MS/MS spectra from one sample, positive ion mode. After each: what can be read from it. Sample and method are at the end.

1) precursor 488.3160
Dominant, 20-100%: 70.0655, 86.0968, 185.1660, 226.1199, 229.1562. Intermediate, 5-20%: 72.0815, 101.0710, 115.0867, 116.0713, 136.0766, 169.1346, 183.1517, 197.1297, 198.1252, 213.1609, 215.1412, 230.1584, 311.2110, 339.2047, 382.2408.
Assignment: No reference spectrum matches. Formula: undetermined. Low-mass fragments fit 115.0867 C5H11N2O+, 101.0710 C4H9N2O+, 86.0968 C5H12N+, 70.0655 C4H8N+. Possible markers: 86.0968 (leucine or isoleucine immonium), 70.0655 (proline immonium). Observed at 6.8 min.

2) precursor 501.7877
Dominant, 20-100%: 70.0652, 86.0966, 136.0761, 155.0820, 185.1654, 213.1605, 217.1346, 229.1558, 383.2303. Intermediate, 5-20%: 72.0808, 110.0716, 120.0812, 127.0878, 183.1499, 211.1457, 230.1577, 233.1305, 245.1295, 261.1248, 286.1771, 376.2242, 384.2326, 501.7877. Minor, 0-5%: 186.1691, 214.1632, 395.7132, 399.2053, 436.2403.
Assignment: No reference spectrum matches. Formula: undetermined. Low-mass fragments fit 155.0820 C7H11N2O2+, 136.0761 C8H10NO+, 86.0966 C5H12N+, 72.0808 C4H10N+, 70.0652 C4H8N+. Possible markers: 136.0761 (tyrosine immonium), 86.0966 (leucine or isoleucine immonium), 70.0652 (proline immonium). Observed at 6.8 min.

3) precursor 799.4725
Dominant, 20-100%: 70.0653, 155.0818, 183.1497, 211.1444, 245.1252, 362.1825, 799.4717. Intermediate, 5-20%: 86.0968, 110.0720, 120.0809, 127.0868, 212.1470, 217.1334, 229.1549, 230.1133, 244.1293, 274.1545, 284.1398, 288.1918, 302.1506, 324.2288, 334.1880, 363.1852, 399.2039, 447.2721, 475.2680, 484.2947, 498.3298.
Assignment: Best ion formula, uncertain: C40H63N8O9+. Estimated probability 0.68. Observed at 6.7 min.
Annotated peaks: 799.4717 = precursor | 484.2947 = C31H38N3O2+ | 362.1825 = C17H24N5O4+ | 334.1880 = C16H24N5O3+ | 324.2288 = C17H30N3O3+ | 302.1506 = C16H20N3O3+ | 284.1398 = C16H18N3O2+ | 274.1545 = C15H20N3O2+ | 244.1293 = C10H18N3O4+ | 230.1133 = C9H16N3O4+ | 229.1549 = C11H21N2O3+ | 217.1334 = C13H17N2O+ | 211.1444 = C11H19N2O2+ | 155.0818 = C7H11N2O2+ | 127.0868 = C6H11N2O+ | 110.0720 = C5H8N3+ | 86.0968 = C5H12N+ | 70.0653 = C4H8N+

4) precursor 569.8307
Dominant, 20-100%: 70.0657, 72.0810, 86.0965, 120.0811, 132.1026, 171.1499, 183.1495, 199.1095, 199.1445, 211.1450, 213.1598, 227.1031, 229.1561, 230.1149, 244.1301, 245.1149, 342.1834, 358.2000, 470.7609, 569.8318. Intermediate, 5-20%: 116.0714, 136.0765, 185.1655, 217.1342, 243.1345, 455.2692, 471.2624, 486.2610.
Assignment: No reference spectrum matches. Formula: undetermined. Low-mass fragments fit 86.0965 C5H12N+, 72.0810 C4H10N+, 70.0657 C4H8N+. Possible markers: 86.0965 (leucine or isoleucine immonium), 70.0657 (proline immonium). Observed at 6.7 min.

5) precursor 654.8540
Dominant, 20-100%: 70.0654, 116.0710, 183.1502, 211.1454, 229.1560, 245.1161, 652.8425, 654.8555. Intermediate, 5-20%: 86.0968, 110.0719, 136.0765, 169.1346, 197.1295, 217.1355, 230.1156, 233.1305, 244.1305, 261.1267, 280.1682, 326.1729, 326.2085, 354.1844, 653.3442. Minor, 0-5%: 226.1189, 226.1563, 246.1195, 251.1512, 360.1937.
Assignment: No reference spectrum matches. Formula: undetermined. Low-mass fragments fit 116.0710 C5H10NO2+, 86.0968 C5H12N+, 70.0654 C4H8N+. Possible markers: 86.0968 (leucine or isoleucine immonium), 70.0654 (proline immonium). Observed at 6.8 min.

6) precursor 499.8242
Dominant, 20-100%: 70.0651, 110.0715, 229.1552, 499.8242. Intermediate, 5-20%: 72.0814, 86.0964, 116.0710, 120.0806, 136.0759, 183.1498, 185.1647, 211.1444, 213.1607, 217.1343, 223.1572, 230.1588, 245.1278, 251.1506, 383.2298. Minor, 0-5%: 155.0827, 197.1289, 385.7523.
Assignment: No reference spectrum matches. Formula: undetermined. Low-mass fragments fit 136.0759 C8H10NO+, 116.0710 C5H10NO2+, 86.0964 C5H12N+, 72.0814 C4H10N+, 70.0651 C4H8N+. Possible markers: 86.0964 (leucine or isoleucine immonium), 70.0651 (proline immonium). Observed at 6.7 min.

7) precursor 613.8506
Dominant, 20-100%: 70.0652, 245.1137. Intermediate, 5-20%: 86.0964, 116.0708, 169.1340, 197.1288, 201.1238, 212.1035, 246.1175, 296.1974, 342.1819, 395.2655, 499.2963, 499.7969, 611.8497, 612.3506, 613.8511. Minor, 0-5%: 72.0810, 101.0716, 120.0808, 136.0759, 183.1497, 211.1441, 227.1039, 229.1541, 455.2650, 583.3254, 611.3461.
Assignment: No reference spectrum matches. Formula: undetermined. Low-mass fragments fit 169.1340 C9H17N2O+, 116.0708 C5H10NO2+, 86.0964 C5H12N+, 70.0652 C4H8N+. Possible markers: 70.0652 (proline immonium). Observed at 6.7 min.

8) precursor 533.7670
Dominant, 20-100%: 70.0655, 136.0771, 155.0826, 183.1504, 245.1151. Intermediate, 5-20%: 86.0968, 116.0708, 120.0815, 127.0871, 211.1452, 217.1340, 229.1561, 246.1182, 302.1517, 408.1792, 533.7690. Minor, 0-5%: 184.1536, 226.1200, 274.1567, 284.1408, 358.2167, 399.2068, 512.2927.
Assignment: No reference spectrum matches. Formula: undetermined. Low-mass fragments fit 127.0871 C6H11N2O+, 116.0708 C5H10NO2+, 86.0968 C5H12N+, 70.0655 C4H8N+. Possible markers: 70.0655 (proline immonium). Observed at 6.8 min.

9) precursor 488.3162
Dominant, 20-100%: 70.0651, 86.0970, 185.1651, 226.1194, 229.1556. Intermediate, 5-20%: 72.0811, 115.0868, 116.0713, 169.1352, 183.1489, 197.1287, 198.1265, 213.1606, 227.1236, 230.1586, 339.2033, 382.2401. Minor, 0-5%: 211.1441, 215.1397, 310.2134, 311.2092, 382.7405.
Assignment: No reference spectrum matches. Formula: undetermined. Low-mass fragments fit 115.0868 C5H11N2O+, 86.0970 C5H12N+, 72.0811 C4H10N+, 70.0651 C4H8N+. Possible markers: 86.0970 (leucine or isoleucine immonium), 70.0651 (proline immonium). Observed at 6.7 min.

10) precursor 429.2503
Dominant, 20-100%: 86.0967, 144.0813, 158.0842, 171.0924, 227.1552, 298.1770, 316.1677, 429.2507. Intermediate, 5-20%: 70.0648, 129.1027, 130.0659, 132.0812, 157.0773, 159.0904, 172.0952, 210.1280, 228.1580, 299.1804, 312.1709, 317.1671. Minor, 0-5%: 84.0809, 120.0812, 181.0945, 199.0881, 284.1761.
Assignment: Likely formula C23H32N4O4 ([M+H]+, ion C23H33N4O4+). Estimated probability 0.84. Observed at 6.7 min.
Annotated peaks: 429.2507 = precursor | 312.1709 = C18H22N3O2+ | 298.1770 = C14H24N3O4+ | 284.1761 = C17H22N3O+ | 210.1280 = C15H16N+ | 171.0924 = C11H11N2+ | 158.0842 = C10H10N2+• | 144.0813 = C10H10N+ | 132.0812 = C9H10N+ | 130.0659 = C9H8N+ | 129.1027 = C6H13N2O+ | 86.0967 = C5H12N+ | 84.0809 = C5H10N+ | 70.0648 = C4H8N+

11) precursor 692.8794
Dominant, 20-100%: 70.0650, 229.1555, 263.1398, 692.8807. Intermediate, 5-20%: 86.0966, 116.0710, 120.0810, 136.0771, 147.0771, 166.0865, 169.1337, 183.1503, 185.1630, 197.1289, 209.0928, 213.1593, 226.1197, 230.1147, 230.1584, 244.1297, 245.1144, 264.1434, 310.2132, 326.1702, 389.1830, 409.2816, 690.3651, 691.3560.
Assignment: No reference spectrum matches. Formula: undetermined. Low-mass fragments fit 169.1337 C9H17N2O+, 166.0865 C9H12NO2+, 116.0710 C5H10NO2+, 86.0966 C5H12N+, 70.0650 C4H8N+. Possible markers: 70.0650 (proline immonium). Observed at 6.7 min.

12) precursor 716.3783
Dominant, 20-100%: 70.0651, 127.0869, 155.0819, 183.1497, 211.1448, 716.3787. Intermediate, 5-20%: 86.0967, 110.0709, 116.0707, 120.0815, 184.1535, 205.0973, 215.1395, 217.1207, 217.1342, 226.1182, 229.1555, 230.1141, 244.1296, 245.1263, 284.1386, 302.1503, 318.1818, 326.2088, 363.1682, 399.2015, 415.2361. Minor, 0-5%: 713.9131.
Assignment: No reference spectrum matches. Formula: undetermined. Low-mass fragments fit 155.0819 C7H11N2O2+, 127.0869 C6H11N2O+, 116.0707 C5H10NO2+, 110.0709 C5H8N3+, 86.0967 C5H12N+, 70.0651 C4H8N+. Possible markers: 86.0967 (leucine or isoleucine immonium), 70.0651 (proline immonium). Observed at 6.7 min.

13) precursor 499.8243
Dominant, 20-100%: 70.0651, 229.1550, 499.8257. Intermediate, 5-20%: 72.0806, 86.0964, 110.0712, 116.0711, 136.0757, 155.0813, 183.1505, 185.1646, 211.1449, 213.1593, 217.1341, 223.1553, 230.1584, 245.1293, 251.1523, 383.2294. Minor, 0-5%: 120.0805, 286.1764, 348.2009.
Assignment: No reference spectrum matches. Formula: undetermined. Low-mass fragments fit 155.0813 C7H11N2O2+, 136.0757 C8H10NO+, 116.0711 C5H10NO2+, 110.0712 C5H8N3+, 86.0964 C5H12N+, 72.0806 C4H10N+, 70.0651 C4H8N+. Possible markers: 110.0712 (histidine immonium), 86.0964 (leucine or isoleucine immonium), 70.0651 (proline immonium). Observed at 6.7 min.

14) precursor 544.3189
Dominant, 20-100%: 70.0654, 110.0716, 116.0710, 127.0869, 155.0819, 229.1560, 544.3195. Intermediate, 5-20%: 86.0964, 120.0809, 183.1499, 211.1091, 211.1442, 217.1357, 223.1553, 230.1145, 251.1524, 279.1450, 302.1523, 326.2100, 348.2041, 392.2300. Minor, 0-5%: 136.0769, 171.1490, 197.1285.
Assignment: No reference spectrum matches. Formula: undetermined. Low-mass fragments fit 155.0819 C7H11N2O2+, 127.0869 C6H11N2O+, 116.0710 C5H10NO2+, 86.0964 C5H12N+, 70.0654 C4H8N+. Possible markers: 70.0654 (proline immonium). Observed at 6.8 min.

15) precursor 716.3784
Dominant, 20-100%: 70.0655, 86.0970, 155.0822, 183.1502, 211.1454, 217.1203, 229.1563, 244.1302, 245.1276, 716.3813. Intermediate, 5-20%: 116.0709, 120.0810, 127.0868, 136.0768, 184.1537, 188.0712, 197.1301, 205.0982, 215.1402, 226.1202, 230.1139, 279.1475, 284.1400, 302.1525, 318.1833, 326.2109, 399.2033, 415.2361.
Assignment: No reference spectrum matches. Formula: undetermined. Low-mass fragments fit 127.0868 C6H11N2O+, 116.0709 C5H10NO2+, 86.0970 C5H12N+, 70.0655 C4H8N+. Possible markers: 86.0970 (leucine or isoleucine immonium), 70.0655 (proline immonium). Observed at 6.8 min.

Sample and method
Acquired on: impact
Sample metadata: run type: blank
Project: Burkholderia trimethoprim LB
MassIVE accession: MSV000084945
